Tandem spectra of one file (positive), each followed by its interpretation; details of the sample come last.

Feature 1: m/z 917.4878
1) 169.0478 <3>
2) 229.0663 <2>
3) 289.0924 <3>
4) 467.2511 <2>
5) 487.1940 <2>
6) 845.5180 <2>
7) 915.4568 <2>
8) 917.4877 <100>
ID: Tentative composition C47H74NaO16+. This scan alone may not settle the call. Confidence 0.74. tR 6.5 min.
Fragment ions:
  917.4877 = precursor
  487.1940 = C24H32NaO9+
  467.2511 = C21H39O11+
  289.0924 = C12H17O8+
  229.0663 = C17H9O+
  169.0478 = C6H10NaO4+

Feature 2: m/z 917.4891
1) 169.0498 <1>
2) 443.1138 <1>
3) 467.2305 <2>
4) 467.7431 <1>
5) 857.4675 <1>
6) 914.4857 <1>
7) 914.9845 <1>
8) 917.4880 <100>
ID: Tentative composition C47H74NaO16+. This scan alone may not settle the call. Confidence 0.73. tR 6.5 min.
Fragment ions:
  917.4880 = precursor
  857.4675 = C45H70NaO14+ (loss of C2H4O2)
  467.2305 = C24H35O9+
  443.1138 = C26H19O7+
  169.0498 = C8H9O4+

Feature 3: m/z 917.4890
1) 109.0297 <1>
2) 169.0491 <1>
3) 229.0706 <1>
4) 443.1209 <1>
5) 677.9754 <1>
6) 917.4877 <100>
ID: Tentative composition C47H74NaO16+. This scan alone may not settle the call. Confidence 0.73. tR 6.6 min.
Fragment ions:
  917.4877 = precursor
  443.1209 = C19H23O12+
  229.0706 = C10H13O6+
  169.0491 = C8H9O4+
  109.0297 = C6H5O2+

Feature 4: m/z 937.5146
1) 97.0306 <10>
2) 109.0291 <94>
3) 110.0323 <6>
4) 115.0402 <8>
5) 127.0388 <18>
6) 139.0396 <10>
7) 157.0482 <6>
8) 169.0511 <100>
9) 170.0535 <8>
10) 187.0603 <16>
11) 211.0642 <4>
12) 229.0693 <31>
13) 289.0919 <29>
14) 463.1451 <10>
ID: Ion formula C49H77O17+; adduct and structure open. Class: Prenol lipids. This scan alone may not settle the call. Confidence 0.91. tR 6.8 min.
Fragment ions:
  463.1451 = C19H27O13+
  289.0919 = C12H17O8+
  187.0603 = C8H11O5+
  139.0396 = C7H7O3+
  127.0388 = C6H7O3+
  115.0402 = C5H7O3+
  109.0291 = C6H5O2+

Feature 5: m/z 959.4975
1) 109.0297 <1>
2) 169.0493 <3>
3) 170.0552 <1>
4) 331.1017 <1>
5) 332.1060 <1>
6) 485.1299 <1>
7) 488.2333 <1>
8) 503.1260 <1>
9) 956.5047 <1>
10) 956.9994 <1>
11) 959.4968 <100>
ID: C49H76NaO17+; most likely C49H76O17 as [M+Na]+. No structure assigned. Another ion of the same compound would help confirm this. Confidence 0.88. tR 7.0 min.
Fragment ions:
  959.4968 = precursor
  332.1060 = C21H16O4+•
  331.1017 = C12H20NaO9+
  169.0493 = C8H9O4+

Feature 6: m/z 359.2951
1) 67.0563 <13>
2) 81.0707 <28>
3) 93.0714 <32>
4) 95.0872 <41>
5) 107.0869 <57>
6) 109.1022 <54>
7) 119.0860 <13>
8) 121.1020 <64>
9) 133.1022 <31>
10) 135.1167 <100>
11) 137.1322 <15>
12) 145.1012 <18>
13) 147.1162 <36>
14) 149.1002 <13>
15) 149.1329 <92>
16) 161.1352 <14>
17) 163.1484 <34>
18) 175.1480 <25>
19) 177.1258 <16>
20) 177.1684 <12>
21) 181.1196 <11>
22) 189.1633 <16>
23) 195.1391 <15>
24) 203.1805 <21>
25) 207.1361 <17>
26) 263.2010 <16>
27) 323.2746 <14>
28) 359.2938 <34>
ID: [M+H-H2O]+ of C24H40O3; best candidate, uncertain: Lithocholic acid, CC(CCC(=O)O)C1CCC2C3CCC4CC(O)CCC4(C)C3CCC12C. Class: Steroids and steroid derivatives. Confidence 0.59. tR 7.2 min.
Ranked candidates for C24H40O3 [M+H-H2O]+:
  0.59 Lithocholic acid, CC(CCC(=O)O)C1CCC2C3CCC4CC(O)CCC4(C)C3CCC12C
  0.04 CC(CCC(=O)O)C1CCC2C3CCC4CCCC(O)C4(C)C3CCC12C
  0.03 7alpha-Hydroxy-5beta-cholan-24-oic Acid, CC(CCC(=O)O)C1CCC2C3C(O)CC4CCCCC4(C)C3CCC12C
  0.34 none of these
Fragment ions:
  359.2938 = precursor
  323.2746 = C24H35+ (loss of 2 H2O)
  263.2010 = C17H27O2+ (loss of C7H12)
  203.1805 = C15H23+
  195.1391 = C12H19O2+
  189.1633 = C14H21+
  175.1480 = C13H19+
  163.1484 = C12H19+
  149.1329 = C11H17+
  145.1012 = C11H13+
  137.1322 = C10H17+
  135.1167 = C10H15+
  133.1022 = C10H13+
  121.1020 = C9H13+
  119.0860 = C9H11+
  109.1022 = C8H13+
  81.0707 = C6H9+

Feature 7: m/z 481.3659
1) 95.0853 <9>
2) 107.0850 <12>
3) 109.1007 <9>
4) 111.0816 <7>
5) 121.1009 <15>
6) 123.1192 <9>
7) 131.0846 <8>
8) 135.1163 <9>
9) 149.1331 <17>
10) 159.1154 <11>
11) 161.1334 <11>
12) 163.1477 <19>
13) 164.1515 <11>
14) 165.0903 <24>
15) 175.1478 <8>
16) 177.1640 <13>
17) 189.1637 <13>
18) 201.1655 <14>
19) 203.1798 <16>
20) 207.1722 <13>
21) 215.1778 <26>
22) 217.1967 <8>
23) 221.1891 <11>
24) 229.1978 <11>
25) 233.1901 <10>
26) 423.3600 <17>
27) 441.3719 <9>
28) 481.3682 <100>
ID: C30H50NaO3+; most likely C30H50O3 as [M+Na]+. No structure assigned. Confidence 0.84. tR 7.6 min.
Fragment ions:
  481.3682 = precursor
  423.3600 = C28H48NaO+ (loss of C2H2O2)
  233.1901 = C16H25O+
  221.1891 = C13H26NaO+
  217.1967 = C16H25+
  207.1722 = C12H24NaO+
  203.1798 = C15H23+
  189.1637 = C14H21+
  177.1640 = C13H21+
  175.1478 = C13H19+
  163.1477 = C12H19+
  161.1334 = C12H17+
  149.1331 = C11H17+
  135.1163 = C10H15+
  121.1009 = C9H13+
  111.0816 = C7H11O+
  109.1007 = C8H13+
  107.0850 = C8H11+
  95.0853 = C7H11+

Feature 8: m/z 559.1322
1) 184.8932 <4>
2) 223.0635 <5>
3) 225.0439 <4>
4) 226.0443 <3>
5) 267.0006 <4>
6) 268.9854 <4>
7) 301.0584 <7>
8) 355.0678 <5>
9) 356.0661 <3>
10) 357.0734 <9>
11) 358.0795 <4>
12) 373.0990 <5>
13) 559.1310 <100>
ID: Likely siloxane background ion. This scan alone may not settle the call. Confidence 0.93. tR 8.7 min.

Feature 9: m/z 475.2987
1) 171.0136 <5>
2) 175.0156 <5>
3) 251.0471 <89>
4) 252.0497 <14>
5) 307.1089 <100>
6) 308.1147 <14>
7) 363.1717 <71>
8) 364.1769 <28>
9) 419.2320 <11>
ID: C28H44O4P+; most likely C28H43O4P as [M+H]+. No structure assigned. tR 8.9 min.

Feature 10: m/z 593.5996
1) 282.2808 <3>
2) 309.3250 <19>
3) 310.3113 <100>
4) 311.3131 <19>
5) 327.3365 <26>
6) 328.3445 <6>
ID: [M+H]+ of C38H76N2O2; probably CCCCCCCCCCCCCCCCCC(=O)NCCNC(=O)CCCCCCCCCCCCCCCCC or a near isomer. Confidence 0.75. tR 9.3 min.
Ranked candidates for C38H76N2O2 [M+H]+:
  0.75 CCCCCCCCCCCCCCCCCC(=O)NCCNC(=O)CCCCCCCCCCCCCCCCC
  0.25 none of these
Fragment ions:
  310.3113 = C20H40NO+

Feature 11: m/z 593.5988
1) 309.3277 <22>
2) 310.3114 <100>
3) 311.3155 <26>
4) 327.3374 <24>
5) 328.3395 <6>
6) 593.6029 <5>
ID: [M+H]+ of C38H76N2O2; probably CCCCCCCCCCCCCCCCCC(=O)NCCNC(=O)CCCCCCCCCCCCCCCCC or a near isomer. Class: Fatty Acyls. Confidence 0.75. tR 9.5 min.
Ranked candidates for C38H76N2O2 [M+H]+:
  0.75 CCCCCCCCCCCCCCCCCC(=O)NCCNC(=O)CCCCCCCCCCCCCCCCC
  0.25 none of these
Fragment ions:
  593.6029 = precursor
  327.3374 = C20H43N2O+
  310.3114 = C20H40NO+
  309.3277 = C20H41N2+

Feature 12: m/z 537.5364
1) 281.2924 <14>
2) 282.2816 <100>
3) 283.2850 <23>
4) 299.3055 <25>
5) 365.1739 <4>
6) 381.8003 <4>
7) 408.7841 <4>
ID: Ion formula C34H69N2O2+; adduct and structure open. This scan alone may not settle the call. tR 9.6 min.

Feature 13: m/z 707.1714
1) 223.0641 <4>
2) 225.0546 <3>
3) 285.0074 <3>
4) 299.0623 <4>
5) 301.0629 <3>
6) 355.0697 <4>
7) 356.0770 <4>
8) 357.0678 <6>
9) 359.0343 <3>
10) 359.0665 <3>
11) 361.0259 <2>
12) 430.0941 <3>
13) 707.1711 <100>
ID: Likely siloxane background ion. Confidence 0.95. tR 9.7 min.

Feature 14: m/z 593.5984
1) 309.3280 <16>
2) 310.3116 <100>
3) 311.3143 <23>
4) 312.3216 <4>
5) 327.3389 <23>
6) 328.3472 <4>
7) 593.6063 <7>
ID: [M+H]+ of C38H76N2O2; probably CCCCCCCCCCCCCCCCCC(=O)NCCNC(=O)CCCCCCCCCCCCCCCCC or a near isomer. Confidence 0.75. tR 10.0 min.
Ranked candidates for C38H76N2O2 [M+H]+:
  0.75 CCCCCCCCCCCCCCCCCC(=O)NCCNC(=O)CCCCCCCCCCCCCCCCC
  0.25 none of these
Fragment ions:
  593.6063 = precursor
  327.3389 = C20H43N2O+
  310.3116 = C20H40NO+
  309.3280 = C20H41N2+

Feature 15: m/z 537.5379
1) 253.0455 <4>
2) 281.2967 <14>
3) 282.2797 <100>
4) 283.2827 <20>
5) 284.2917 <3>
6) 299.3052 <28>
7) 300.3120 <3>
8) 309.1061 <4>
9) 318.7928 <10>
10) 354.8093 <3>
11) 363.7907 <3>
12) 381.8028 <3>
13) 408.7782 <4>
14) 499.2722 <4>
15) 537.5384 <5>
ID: [M+H]+ of C34H68N2O2; a weak lead is N-[2-(hexadecanoylamino)ethyl]hexadecanamide, CCCCCCCCCCCCCCCC(=O)NCCNC(=O)CCCCCCCCCCCCCCC or something close to it. This scan alone may not settle the call. Confidence 0.58. tR 10.2 min.
Ranked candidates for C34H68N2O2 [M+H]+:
  0.58 N-[2-(hexadecanoylamino)ethyl]hexadecanamide, CCCCCCCCCCCCCCCC(=O)NCCNC(=O)CCCCCCCCCCCCCCC
  0.42 none of these
Fragment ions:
  537.5384 = precursor
  282.2797 = C18H36NO+
  281.2967 = C18H37N2+

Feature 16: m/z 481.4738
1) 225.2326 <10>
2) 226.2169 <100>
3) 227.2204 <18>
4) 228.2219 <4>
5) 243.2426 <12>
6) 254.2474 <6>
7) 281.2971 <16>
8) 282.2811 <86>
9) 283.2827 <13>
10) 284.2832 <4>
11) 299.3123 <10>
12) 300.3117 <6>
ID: C30H61N2O2+; most likely C30H60N2O2 as [M+H]+. No structure assigned. tR 10.2 min.

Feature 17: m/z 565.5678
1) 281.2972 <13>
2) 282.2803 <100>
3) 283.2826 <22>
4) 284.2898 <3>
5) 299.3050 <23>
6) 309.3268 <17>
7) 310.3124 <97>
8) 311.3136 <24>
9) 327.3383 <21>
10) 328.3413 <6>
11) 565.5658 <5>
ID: [M+H]+ of C36H72N2O2; probably N-[2-(hexadecanoylamino)ethyl]octadecanamide, CCCCCCCCCCCCCCCCCC(=O)NCCNC(=O)CCCCCCCCCCCCCCC or a near isomer. Confidence 0.73. tR 10.3 min.
Ranked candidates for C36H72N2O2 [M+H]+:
  0.73 N-[2-(hexadecanoylamino)ethyl]octadecanamide, CCCCCCCCCCCCCCCCCC(=O)NCCNC(=O)CCCCCCCCCCCCCCC
  0.27 none of these
Fragment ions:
  565.5658 = precursor
  327.3383 = C20H43N2O+
  310.3124 = C20H40NO+
  309.3268 = C20H41N2+
  282.2803 = C18H36NO+

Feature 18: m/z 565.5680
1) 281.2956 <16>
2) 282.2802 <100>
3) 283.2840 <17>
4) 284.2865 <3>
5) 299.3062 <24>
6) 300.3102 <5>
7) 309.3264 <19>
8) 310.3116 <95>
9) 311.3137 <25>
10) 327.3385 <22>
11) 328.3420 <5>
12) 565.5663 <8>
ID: [M+H]+ of C36H72N2O2; probably N-[2-(hexadecanoylamino)ethyl]octadecanamide, CCCCCCCCCCCCCCCCCC(=O)NCCNC(=O)CCCCCCCCCCCCCCC or a near isomer. Confidence 0.73. tR 10.3 min.
Ranked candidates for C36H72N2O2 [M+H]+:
  0.73 N-[2-(hexadecanoylamino)ethyl]octadecanamide, CCCCCCCCCCCCCCCCCC(=O)NCCNC(=O)CCCCCCCCCCCCCCC
  0.27 none of these
Fragment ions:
  565.5663 = precursor
  327.3385 = C20H43N2O+
  310.3116 = C20H40NO+
  309.3264 = C20H41N2+
  299.3062 = C18H39N2O+
  282.2802 = C18H36NO+
  281.2956 = C18H37N2+

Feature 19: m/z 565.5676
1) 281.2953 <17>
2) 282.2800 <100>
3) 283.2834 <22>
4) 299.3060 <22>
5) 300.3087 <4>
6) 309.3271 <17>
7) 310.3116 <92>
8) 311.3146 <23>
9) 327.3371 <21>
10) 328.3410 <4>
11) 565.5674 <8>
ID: [M+H]+ of C36H72N2O2; probably N-[2-(hexadecanoylamino)ethyl]octadecanamide, CCCCCCCCCCCCCCCCCC(=O)NCCNC(=O)CCCCCCCCCCCCCCC or a near isomer. Confidence 0.73. tR 10.3 min.
Ranked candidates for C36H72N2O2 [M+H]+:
  0.73 N-[2-(hexadecanoylamino)ethyl]octadecanamide, CCCCCCCCCCCCCCCCCC(=O)NCCNC(=O)CCCCCCCCCCCCCCC
  0.27 none of these
Fragment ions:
  565.5674 = precursor
  327.3371 = C20H43N2O+
  310.3116 = C20H40NO+
  309.3271 = C20H41N2+
  299.3060 = C18H39N2O+
  282.2800 = C18H36NO+
  281.2953 = C18H37N2+

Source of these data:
Organism: Acinonyx jubatus
MS platform: maXis
Preparation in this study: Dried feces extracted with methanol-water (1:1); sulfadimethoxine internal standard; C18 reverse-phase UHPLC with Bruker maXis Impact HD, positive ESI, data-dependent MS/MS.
Material: feces
Treatment: diet change to new meat diet
Health: healthy
Time: DAY 16
Method: C18 positive ESI maXis
Data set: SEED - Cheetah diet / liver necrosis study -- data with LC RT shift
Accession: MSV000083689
